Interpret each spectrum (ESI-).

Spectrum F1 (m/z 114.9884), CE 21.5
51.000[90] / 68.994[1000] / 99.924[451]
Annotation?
Likely inorganic or metal-containing ion. A better scan would help confirm this. The spectrum may be mixed. Retention 23.9 min.

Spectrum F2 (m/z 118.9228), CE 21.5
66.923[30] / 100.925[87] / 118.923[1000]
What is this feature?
Likely inorganic or metal-containing ion. A better scan would help confirm this. The spectrum may be mixed. Retention 23.9 min.

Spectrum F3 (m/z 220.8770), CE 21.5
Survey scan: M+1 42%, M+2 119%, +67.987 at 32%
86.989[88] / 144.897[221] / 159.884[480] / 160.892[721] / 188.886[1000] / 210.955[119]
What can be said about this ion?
Likely inorganic or metal-containing ion. Retention 23.9 min.

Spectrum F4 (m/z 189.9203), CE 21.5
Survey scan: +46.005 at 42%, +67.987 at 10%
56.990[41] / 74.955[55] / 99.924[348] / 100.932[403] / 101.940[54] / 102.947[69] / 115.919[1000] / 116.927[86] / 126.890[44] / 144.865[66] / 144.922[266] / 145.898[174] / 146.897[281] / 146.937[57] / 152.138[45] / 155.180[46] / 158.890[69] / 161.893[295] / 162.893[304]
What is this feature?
Likely inorganic or metal-containing ion. Retention 23.9 min.

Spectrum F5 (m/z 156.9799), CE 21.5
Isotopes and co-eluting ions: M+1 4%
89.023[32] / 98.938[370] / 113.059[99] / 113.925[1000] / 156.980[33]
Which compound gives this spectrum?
Likely inorganic or metal-containing ion. Retention 23.9 min.

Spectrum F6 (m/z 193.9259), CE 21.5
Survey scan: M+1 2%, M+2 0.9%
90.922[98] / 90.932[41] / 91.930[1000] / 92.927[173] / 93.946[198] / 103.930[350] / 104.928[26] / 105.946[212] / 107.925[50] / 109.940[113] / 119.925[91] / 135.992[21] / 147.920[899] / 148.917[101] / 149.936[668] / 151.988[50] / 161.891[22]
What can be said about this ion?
Likely inorganic or metal-containing ion. Retention 23.9 min.

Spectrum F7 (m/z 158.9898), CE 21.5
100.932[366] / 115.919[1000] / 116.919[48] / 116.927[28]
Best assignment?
Likely inorganic or metal-containing ion. The spectrum may be mixed. Retention 23.9 min.

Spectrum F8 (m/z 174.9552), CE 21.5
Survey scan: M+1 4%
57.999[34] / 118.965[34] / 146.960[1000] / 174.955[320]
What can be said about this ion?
Likely inorganic or metal-containing ion. A better scan would help confirm this. Retention 23.9 min.

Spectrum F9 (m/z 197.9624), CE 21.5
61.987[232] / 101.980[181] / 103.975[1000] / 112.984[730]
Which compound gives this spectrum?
Likely inorganic or metal-containing ion. Retention 23.9 min.

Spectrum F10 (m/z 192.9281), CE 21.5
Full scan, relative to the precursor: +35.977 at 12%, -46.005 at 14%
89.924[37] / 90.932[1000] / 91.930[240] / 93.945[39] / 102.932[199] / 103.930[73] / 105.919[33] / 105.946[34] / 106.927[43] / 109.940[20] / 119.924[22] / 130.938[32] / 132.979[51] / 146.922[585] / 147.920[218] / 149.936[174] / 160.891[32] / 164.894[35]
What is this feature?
Likely inorganic or metal-containing ion. Retention 23.9 min.

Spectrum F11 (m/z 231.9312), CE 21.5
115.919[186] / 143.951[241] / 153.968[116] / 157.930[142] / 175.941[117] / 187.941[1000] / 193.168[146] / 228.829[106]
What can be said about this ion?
Likely inorganic or metal-containing ion. Retention 23.9 min.

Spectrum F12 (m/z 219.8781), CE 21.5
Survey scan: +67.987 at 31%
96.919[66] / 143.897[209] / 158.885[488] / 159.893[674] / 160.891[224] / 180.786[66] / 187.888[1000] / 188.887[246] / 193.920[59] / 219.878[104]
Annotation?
Likely inorganic or metal-containing ion. Retention 23.9 min.

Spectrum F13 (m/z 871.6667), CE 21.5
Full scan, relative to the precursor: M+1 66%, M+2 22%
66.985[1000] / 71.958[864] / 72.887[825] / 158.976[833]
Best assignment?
Tentative composition C53H91O9-. A better scan would help confirm this. Some main peaks are unassigned, so the spectrum may be mixed. Retention 23.9 min.

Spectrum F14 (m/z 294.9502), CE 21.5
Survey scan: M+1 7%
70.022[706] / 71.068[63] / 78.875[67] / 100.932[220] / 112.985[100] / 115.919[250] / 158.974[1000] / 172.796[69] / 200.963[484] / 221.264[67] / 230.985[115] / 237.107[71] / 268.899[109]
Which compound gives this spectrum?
Likely inorganic or metal-containing ion. Retention 23.9 min.

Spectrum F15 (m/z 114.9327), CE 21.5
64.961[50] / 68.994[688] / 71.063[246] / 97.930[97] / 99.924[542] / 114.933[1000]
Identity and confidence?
Likely inorganic or metal-containing ion. A better scan would help confirm this. The spectrum may be mixed. Retention 23.9 min.

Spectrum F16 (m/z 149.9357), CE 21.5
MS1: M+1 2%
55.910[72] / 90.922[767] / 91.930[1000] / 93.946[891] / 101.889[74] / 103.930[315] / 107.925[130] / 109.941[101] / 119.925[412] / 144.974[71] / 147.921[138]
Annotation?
Likely inorganic or metal-containing ion. Retention 23.9 min.

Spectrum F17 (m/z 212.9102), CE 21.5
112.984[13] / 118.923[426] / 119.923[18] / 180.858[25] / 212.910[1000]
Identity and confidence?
Likely inorganic or metal-containing ion. Retention 23.9 min.

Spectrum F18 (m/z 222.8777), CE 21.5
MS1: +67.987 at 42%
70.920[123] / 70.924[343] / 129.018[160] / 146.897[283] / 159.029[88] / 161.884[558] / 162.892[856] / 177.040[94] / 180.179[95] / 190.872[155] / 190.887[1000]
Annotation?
Likely inorganic or metal-containing ion. Retention 23.9 min.

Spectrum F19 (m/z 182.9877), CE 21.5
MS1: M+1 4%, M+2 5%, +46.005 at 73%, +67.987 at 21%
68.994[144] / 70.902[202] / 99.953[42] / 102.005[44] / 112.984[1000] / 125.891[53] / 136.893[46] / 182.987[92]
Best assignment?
Likely inorganic or metal-containing ion. A better scan would help confirm this. Retention 23.9 min.

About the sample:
Organism: Solanum lycopersicum
Instrument: Thermo Q Exactive Plus Orbitrap
Study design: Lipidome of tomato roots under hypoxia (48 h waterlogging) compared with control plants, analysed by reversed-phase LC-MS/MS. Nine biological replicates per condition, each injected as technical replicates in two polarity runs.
Sample: method: C30 reversed phase, negative mode; extract: isopropanol/chloroform/methanol lipid extraction; treatment: control (no waterlogging); strain: Moneymaker; material: roots
Data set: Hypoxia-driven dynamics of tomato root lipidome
